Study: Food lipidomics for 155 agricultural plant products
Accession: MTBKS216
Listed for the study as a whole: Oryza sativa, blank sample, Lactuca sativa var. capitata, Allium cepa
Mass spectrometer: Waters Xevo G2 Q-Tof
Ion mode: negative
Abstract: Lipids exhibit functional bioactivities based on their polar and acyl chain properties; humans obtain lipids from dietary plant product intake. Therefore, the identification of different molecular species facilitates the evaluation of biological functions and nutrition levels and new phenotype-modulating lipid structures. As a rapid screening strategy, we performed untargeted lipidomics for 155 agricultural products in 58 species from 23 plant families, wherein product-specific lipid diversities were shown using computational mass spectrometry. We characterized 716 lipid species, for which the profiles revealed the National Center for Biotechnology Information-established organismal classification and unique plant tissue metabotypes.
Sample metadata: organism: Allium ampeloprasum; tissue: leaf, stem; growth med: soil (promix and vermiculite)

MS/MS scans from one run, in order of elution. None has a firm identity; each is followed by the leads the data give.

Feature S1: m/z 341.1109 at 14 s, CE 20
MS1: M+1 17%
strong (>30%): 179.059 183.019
Tentative composition C12H21O11-. This scan alone may not settle the call. Much of the strong signal is not assigned to this ion.

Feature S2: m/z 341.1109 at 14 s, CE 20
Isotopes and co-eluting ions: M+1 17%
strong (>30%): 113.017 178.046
Tentative composition C12H21O11-. This scan alone may not settle the call. Much of the strong signal is not assigned to this ion.

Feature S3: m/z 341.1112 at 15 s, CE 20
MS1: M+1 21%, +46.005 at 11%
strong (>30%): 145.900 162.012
Tentative composition C12H21O11-. This scan alone may not settle the call.

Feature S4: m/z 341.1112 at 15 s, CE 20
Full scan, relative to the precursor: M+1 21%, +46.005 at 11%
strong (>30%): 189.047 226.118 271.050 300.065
Tentative composition C12H21O11-. This scan alone may not settle the call. Much of the strong signal is not assigned to this ion.

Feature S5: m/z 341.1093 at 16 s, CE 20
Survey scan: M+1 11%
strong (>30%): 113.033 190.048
Tentative composition C12H21O11-. This scan alone may not settle the call. Much of the strong signal is not assigned to this ion.

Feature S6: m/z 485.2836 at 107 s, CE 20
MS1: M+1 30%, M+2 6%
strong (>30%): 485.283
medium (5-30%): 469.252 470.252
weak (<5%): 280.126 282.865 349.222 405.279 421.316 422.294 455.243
Tentative composition C29H42O4P-. This scan alone may not settle the call.

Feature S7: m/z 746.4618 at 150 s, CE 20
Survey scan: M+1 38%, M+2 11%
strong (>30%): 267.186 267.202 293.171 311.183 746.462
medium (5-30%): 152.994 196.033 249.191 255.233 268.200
Tentative composition C38H69NO11P-.

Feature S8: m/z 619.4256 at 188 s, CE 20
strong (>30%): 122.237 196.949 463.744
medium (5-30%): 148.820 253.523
Composition C36H59O8-; not identified further. This scan alone may not settle the call. Much of the strong signal is not assigned to this ion.

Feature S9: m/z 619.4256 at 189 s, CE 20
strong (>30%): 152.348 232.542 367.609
Composition C36H59O8-; not identified further. This scan alone may not settle the call. Much of the strong signal is not assigned to this ion.

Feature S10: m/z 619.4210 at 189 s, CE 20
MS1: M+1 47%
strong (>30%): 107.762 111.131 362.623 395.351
Tentative composition C36H59O8-. This scan alone may not settle the call. Much of the strong signal is not assigned to this ion.

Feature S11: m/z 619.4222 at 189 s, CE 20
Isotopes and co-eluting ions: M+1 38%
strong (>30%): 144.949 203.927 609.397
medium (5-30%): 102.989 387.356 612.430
Tentative composition C36H59O8-. This scan alone may not settle the call. Much of the strong signal is not assigned to this ion.

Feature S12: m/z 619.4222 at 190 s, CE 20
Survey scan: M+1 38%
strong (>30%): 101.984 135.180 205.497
Tentative composition C36H59O8-. This scan alone may not settle the call. Much of the strong signal is not assigned to this ion.

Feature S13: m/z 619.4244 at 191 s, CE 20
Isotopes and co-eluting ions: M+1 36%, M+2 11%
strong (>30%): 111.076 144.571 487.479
Tentative composition C36H59O8-. This scan alone may not settle the call. Much of the strong signal is not assigned to this ion.

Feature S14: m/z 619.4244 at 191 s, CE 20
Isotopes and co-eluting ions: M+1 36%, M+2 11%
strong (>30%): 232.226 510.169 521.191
Tentative composition C36H59O8-. This scan alone may not settle the call. Much of the strong signal is not assigned to this ion.

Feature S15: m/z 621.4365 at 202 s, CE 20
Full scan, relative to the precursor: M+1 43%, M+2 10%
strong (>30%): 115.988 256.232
Composition C36H61O8-; not identified further. This scan alone may not settle the call. Much of the strong signal is not assigned to this ion.

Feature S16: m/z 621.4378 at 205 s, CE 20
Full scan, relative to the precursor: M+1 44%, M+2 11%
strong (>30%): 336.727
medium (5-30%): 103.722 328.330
Composition C36H61O8-; not identified further. This scan alone may not settle the call. Much of the strong signal is not assigned to this ion.

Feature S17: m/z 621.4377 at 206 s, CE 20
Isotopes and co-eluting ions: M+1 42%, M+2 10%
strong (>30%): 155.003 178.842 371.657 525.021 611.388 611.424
Composition C36H61O8-; not identified further. This scan alone may not settle the call. Much of the strong signal is not assigned to this ion.

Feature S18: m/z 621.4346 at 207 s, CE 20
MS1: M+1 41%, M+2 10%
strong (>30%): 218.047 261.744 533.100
Composition C36H61O8-; not identified further. This scan alone may not settle the call. Much of the strong signal is not assigned to this ion.

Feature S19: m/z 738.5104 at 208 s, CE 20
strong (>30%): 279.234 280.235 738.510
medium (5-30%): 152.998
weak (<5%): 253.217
Likely formula C41H74NO8P ([M-H]-, ion C41H73NO8P-). Class: Glycerophospholipids.
Annotated peaks: 738.510 C41H73NO8P- (precursor) | 279.234 C18H31O2- | 253.217 C16H29O2-

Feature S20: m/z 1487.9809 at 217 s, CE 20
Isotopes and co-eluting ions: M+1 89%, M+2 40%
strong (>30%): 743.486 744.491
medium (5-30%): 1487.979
Composition C80H145O20P2-; not identified further. Another ion of the same compound would help confirm this. Much of the strong signal is not assigned to this ion.

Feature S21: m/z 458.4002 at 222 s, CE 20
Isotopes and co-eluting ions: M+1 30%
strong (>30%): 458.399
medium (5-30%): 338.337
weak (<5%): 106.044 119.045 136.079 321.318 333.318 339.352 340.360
Tentative composition C30H52NO2-.

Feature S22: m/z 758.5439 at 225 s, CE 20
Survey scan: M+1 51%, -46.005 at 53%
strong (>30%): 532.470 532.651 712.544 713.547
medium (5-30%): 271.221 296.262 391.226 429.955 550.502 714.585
Tentative composition C41H76NO11-.

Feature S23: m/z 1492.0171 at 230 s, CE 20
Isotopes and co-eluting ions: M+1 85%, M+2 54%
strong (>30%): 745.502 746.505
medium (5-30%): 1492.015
Composition C80H149O20P2-; not identified further. Another ion of the same compound would help confirm this. Much of the strong signal is not assigned to this ion.

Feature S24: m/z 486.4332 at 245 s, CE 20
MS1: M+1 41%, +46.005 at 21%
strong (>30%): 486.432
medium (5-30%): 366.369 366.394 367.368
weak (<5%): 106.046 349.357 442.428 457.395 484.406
Composition C32H56NO2-; not identified further. This scan alone may not settle the call.

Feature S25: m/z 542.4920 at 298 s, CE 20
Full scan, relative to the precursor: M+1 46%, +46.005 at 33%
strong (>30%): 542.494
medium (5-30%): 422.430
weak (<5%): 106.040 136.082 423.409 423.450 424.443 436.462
Composition C36H64NO2-; not identified further. This scan alone may not settle the call.

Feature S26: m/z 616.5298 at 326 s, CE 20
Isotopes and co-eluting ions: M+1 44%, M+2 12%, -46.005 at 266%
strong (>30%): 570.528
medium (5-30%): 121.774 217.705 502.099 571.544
Tentative composition C39H70NO4-. Much of the strong signal is not assigned to this ion.

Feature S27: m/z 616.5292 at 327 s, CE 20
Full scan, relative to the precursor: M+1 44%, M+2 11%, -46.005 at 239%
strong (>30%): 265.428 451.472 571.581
Composition C39H70NO4-; not identified further. Another ion of the same compound would help confirm this. Much of the strong signal is not assigned to this ion.

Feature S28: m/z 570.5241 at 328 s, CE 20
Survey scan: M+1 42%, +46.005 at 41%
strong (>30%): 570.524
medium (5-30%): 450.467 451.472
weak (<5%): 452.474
[M-H]- of C38H69NO2; a weak lead is N-[2-(4-hydroxyphenyl)ethyl]triacontanamide, CCCCCCCCCCCCCCCCCCCCCCCCCCCCCC(=O)NCCc1ccc(O)cc1 or something close to it. Class: Phenols.
Annotated peaks: 570.524 C38H68NO2- (precursor) | 450.467 C30H60NO-
Structure candidates for C38H69NO2 [M-H]-, most likely first: 57% N-[2-(4-hydroxyphenyl)ethyl]triacontanamide, CCCCCCCCCCCCCCCCCCCCCCCCCCCCCC(=O)NCCc1ccc(O)cc1 | 43% none of these

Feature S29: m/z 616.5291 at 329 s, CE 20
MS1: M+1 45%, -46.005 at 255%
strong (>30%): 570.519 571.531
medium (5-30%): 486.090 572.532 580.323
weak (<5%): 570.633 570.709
Tentative composition C39H70NO4-. This scan alone may not settle the call.
Annotated peaks: 570.519 C38H68NO2-

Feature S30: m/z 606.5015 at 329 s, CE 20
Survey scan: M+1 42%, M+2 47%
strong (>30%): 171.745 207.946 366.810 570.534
Composition C38H69ClNO2-; not identified further. Another ion of the same compound would help confirm this. Much of the strong signal is not assigned to this ion.
